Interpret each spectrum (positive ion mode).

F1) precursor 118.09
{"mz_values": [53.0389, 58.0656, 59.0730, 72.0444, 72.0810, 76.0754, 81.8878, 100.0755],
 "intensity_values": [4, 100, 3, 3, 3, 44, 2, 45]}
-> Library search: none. No confident formula. RT 320 s.

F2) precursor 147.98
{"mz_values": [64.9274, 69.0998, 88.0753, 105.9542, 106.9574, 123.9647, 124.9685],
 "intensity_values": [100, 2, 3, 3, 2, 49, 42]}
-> Reads as inorganic or metal-containing ion. Estimated probability 0.80. RT 321 s.

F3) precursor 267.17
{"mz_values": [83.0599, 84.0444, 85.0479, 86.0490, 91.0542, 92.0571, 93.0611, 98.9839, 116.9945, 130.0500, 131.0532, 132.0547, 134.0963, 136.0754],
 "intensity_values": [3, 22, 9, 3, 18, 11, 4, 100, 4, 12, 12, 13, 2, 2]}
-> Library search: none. No confident formula. Fragments with one fitting formula: 130.0500 C5H8NO3+, 91.0542 C7H7+, 84.0444 C4H6NO+. RT 321 s.

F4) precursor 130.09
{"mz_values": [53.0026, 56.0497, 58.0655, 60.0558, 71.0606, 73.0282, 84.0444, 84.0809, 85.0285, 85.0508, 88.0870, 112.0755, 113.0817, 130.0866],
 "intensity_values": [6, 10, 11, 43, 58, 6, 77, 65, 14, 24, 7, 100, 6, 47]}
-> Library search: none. No confident formula. RT 322 s.

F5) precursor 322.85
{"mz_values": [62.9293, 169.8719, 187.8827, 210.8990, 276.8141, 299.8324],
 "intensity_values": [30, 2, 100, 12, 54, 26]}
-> Reads as inorganic or metal-containing ion. Estimated probability 0.80. RT 322 s.

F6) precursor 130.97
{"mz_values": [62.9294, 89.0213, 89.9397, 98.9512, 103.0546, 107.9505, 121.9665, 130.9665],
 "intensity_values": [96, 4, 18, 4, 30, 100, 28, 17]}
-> Reads as inorganic or metal-containing ion. Estimated probability 0.80. RT 322 s.

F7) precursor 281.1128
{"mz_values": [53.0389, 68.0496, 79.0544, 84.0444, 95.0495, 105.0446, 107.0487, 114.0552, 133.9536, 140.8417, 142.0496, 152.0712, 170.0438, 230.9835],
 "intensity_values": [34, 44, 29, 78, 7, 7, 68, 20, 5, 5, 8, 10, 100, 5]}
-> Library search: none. No confident formula. Fragments with one fitting formula: 152.0712 C8H10NO2+, 142.0496 C6H8NO3+, 114.0552 C5H8NO2+, 105.0446 C6H5N2+, 95.0495 C6H7O+, 84.0444 C4H6NO+, 79.0544 C6H7+, 68.0496 C4H6N+, 53.0389 C4H5+. RT 323 s.

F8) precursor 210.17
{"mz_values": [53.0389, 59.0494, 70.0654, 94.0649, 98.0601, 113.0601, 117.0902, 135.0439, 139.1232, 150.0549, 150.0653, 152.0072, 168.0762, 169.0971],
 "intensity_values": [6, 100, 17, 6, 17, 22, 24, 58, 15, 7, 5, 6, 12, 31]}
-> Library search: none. No confident formula. Fragments with one fitting formula: 139.1232 C8H15N2+. RT 324 s.

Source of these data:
Organism or sample type: Homo sapiens
MS platform: Q Exactive
Clinical group: resistant hypertension patients
Smoking: NonSmoker
Extract: chloroform/methanol/water (1:3:1)
Method: pHILIC, Q Exactive, positive mode MS/MS
Material: urine
Dataset: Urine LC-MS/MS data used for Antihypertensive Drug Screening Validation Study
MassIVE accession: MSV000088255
